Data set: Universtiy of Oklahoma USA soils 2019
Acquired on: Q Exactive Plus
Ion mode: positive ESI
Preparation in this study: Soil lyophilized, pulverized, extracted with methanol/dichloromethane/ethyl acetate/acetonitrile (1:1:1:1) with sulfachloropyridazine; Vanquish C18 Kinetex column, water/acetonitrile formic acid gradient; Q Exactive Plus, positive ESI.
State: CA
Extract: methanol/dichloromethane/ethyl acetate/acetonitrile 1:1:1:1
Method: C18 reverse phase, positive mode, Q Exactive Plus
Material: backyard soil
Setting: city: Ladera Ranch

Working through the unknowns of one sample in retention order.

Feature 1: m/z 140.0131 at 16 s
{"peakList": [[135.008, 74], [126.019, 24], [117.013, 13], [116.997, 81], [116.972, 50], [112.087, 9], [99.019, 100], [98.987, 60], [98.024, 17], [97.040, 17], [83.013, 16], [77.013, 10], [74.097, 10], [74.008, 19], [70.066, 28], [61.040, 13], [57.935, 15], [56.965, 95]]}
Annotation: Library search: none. No formula scored well.

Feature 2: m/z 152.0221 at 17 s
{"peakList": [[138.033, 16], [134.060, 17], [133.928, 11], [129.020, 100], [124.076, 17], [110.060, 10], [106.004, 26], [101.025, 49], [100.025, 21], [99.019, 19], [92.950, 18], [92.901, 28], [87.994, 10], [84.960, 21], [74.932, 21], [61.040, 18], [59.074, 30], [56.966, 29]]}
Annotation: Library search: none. No formula scored well. Neutral losses: C3H9N to 92.950.

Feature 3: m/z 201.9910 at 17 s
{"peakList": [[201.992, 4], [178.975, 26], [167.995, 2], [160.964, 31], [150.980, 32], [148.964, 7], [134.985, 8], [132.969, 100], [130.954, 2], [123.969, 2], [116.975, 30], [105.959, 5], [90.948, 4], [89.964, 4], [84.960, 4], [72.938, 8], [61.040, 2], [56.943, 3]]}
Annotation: Likely inorganic or metal-containing ion.
